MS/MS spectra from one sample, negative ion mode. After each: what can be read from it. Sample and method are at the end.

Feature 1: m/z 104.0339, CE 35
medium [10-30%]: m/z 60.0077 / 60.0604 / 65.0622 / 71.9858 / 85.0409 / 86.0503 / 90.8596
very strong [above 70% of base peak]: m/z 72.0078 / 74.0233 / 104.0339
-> Losses from the precursor: CH2O to 74.0233, CH4O to 72.0078. The spectrum may be mixed. Retention time: 8.1 min.

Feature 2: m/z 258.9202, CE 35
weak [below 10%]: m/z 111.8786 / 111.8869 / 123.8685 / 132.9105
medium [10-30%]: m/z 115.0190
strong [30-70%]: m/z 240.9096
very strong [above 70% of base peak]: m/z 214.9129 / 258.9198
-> Likely inorganic or metal-containing ion. (p = 0.65). Retention time: 3.9 min.

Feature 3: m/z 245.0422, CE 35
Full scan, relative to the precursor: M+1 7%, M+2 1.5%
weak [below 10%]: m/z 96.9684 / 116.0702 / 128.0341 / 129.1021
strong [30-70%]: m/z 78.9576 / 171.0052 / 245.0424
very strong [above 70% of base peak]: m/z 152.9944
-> Tentative composition C6H14O8P-. This spectrum alone may not be enough to confirm it. Retention time: 6.4 min.

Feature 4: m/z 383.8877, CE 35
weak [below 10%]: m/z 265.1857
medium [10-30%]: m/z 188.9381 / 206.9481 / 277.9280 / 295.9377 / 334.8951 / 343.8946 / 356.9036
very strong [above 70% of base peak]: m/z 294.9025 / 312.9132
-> Likely inorganic or metal-containing ion. (p = 0.80). Retention time: 15.6 min.

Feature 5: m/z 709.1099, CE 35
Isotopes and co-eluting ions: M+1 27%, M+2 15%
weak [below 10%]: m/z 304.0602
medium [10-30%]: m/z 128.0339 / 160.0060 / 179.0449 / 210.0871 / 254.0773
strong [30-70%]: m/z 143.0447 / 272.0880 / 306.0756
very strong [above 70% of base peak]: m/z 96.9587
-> Unassigned. Retention time: 10.5 min.

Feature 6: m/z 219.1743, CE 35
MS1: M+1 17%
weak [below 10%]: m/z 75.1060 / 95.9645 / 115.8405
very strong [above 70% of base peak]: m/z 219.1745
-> Tentative composition C15H23O-. Retention time: 2.4 min.

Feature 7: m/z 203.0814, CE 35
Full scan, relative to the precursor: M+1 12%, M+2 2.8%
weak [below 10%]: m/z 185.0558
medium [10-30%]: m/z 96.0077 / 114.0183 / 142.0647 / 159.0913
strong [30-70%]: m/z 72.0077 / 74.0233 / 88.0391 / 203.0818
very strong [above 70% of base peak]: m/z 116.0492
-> Tentative composition C11H11N2O2-. This spectrum alone may not be enough to confirm it. Retention time: 5.3 min.

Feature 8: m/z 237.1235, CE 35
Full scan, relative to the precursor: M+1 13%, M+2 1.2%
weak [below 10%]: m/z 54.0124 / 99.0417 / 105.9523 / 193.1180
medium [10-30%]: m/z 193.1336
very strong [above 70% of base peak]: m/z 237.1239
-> The ion is C12H17N2O3-. A better scan would help confirm this. (p = 0.97). Retention time: 27.9 min.
Peak assignments: 237.1239 precursor | 193.1336 C11H17N2O-

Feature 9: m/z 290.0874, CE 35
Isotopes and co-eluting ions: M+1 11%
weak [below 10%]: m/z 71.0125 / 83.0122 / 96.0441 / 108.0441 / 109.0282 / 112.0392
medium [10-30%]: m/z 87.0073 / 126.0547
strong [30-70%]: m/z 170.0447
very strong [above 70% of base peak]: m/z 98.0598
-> The ion is C11H16NO8-. This ion alone may not settle the call. Retention time: 6.8 min.

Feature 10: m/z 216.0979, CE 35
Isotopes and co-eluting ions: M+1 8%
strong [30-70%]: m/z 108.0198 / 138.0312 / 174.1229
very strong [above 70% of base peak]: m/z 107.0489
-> Tentative composition C8H14N3O4-. (p = 0.51). Retention time: 5.9 min.
Possible structures for C8H15N3O4 [M-H]- (probability): 0.11 Acetylcitrulline, CC(=O)NC(CCCNC(N)=O)C(=O)O | 0.89 other
Peak assignments: 138.0312 C5H4N3O2- | 108.0198 C4H2N3O- | 107.0489 C5H5N3-•

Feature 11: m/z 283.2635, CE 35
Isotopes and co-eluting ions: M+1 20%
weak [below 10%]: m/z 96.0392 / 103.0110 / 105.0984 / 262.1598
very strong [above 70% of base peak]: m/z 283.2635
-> The ion is C18H35O2-. Retention time: 22.9 min.

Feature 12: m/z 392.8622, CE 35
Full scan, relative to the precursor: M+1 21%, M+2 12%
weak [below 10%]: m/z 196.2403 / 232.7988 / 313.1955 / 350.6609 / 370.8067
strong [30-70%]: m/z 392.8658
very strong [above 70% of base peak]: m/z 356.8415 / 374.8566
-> Likely inorganic or metal-containing ion. (p = 0.65). Retention time: 20.4 min.

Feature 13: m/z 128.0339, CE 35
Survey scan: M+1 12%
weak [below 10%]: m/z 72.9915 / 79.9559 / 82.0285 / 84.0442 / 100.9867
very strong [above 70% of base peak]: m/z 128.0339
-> Losses from the precursor: CO2 to 84.0442, CH2O2 to 82.0285. Retention time: 7.7 min.

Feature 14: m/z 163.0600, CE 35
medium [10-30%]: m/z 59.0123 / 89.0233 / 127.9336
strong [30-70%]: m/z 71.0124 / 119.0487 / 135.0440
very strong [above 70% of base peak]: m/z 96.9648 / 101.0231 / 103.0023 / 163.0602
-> Tentative composition C6H11O5-. This ion alone may not settle the call. The spectrum may be mixed. Retention time: 6.6 min.

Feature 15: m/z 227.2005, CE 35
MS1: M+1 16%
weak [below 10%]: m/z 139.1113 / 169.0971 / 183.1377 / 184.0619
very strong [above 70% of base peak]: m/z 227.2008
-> Likely formula C14H28O2 ([M-H]-, ion C14H27O2-). Retention time: 3.1 min.

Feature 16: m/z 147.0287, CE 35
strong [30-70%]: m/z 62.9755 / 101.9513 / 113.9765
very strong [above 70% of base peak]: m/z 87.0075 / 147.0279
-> Likely inorganic or metal-containing ion. (p = 0.65) The spectrum may be mixed. Retention time: 2.2 min.

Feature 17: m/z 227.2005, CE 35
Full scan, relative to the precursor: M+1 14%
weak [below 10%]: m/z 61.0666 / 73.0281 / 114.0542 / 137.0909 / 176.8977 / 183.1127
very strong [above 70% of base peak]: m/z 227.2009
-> Tentative composition C14H27O2-. Retention time: 2.7 min.

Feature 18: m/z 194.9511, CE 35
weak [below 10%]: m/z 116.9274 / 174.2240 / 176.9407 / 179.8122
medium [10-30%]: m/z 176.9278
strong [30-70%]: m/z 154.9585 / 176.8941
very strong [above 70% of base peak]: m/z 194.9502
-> Likely inorganic or metal-containing ion. (p = 0.80) The spectrum may be mixed. Retention time: 22.4 min.

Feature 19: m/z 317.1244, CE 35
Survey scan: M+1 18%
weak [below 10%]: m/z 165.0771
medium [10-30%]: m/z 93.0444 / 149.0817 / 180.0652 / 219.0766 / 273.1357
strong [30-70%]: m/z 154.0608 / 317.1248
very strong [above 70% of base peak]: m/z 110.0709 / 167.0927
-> The ion is C15H17N4O4-. Retention time: 4.3 min.

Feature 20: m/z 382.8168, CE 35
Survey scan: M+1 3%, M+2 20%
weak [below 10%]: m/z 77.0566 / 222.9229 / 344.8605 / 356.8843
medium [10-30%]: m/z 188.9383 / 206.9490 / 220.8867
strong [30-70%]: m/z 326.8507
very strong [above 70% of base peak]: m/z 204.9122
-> Likely inorganic or metal-containing ion. (p = 0.80). Retention time: 16.4 min.

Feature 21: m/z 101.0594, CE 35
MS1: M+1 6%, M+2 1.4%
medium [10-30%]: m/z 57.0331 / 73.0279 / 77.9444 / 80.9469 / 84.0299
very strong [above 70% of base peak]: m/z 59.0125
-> Losses from the precursor: C2H4 to 73.0279, C3H6 to 59.0125. Retention time: 8.8 min.

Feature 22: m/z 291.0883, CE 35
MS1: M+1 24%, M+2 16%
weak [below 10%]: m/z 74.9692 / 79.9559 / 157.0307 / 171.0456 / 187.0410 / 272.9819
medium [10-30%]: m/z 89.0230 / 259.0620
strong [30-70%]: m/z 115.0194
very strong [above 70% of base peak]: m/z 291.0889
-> Candidate ion formulas, none certain: C16H11N4O2-, score 0.27. Losses from the precursor: CH4O to 259.0620. Retention time: 4.3 min.

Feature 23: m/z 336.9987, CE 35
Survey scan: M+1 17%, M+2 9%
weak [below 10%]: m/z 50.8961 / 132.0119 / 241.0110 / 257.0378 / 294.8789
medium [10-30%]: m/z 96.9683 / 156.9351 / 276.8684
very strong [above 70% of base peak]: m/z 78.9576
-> Likely inorganic or metal-containing ion. (p = 0.80). Retention time: 9.8 min.

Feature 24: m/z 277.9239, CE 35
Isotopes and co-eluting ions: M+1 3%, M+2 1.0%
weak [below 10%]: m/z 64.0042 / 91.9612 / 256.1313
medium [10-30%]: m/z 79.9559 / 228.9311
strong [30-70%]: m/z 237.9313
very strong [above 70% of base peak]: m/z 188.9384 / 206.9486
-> Likely inorganic or metal-containing ion. (p = 0.80). Retention time: 15.1 min.

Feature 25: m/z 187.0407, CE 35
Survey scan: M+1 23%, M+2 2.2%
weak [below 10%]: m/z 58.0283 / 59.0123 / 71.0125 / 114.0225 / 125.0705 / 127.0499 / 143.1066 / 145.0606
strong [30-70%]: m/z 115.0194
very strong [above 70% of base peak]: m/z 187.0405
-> Candidate ion formulas, none certain: C11H7O3-, score 0.45. Retention time: 4.5 min.

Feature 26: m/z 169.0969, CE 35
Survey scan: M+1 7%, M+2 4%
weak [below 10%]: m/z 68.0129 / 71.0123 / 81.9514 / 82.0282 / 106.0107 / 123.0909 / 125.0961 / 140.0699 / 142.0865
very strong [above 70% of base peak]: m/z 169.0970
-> Losses from the precursor: HCN to 142.0865, CH2O2 to 123.0909. Retention time: 6.2 min.

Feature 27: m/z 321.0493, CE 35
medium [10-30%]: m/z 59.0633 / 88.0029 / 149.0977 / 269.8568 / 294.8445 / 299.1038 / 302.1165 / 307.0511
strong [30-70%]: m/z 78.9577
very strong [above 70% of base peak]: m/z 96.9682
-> Tentative composition C8H16O11P-. The selected precursor is its M+2 isotope peak. Retention time: 9.5 min.

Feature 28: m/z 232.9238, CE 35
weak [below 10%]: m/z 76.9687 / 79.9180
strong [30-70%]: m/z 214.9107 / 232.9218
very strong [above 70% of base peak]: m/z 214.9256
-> Likely inorganic or metal-containing ion. (p = 0.65) The spectrum may be mixed. Retention time: 19.6 min.

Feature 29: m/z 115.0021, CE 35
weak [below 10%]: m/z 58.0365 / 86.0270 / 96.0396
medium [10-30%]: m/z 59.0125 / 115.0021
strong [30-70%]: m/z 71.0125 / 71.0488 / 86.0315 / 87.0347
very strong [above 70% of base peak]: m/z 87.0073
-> Losses from the precursor: CO to 87.0073, CO2 to 71.0125. The spectrum may be mixed. Retention time: 6.9 min.

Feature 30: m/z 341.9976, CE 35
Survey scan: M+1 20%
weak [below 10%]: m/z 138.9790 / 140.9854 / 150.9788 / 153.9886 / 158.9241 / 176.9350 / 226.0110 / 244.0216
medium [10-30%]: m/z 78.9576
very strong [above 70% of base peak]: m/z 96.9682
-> Likely inorganic or metal-containing ion. (p = 0.80). Retention time: 11.1 min.

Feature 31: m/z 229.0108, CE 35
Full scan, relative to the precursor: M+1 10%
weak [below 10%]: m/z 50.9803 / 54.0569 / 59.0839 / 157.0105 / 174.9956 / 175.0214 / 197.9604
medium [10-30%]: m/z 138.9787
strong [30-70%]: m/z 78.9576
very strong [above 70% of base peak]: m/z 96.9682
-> The ion is C5H10O8P-. This ion alone may not settle the call. Retention time: 9.2 min.

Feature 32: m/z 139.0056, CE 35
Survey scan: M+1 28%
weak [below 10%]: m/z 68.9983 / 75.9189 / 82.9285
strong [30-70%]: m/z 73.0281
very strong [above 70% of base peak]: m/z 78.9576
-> Likely inorganic or metal-containing ion. (p = 0.65). Retention time: 7.8 min.

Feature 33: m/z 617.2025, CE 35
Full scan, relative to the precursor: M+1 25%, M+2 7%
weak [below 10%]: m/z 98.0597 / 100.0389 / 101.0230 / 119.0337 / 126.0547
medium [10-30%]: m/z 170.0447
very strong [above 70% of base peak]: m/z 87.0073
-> The ion is C22H37N2O18-. This ion alone may not settle the call. Retention time: 6.8 min.

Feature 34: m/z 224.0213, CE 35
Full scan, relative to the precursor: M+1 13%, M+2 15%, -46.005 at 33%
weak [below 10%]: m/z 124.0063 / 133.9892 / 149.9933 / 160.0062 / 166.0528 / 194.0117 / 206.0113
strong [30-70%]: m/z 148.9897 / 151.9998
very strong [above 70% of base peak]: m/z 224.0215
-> Likely metal adduct ion. (p = 0.53). Retention time: 4.2 min.

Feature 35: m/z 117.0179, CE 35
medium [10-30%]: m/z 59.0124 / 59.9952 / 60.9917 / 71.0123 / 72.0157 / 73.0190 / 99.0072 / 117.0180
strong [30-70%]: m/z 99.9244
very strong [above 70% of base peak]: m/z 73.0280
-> Losses from the precursor: CO2 to 73.0280. The spectrum may be mixed. Retention time: 9.4 min.

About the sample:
Species: Mus musculus
Acquired on: Thermo Q Exactive Orbitrap
This injection: genotype: wild type; material: placenta; method: HILIC, polarity switching, 13C-glucose tracing; chromatography: HILIC; SeQuant ZIC-HILIC (150 x 2.1mm,5um)
Data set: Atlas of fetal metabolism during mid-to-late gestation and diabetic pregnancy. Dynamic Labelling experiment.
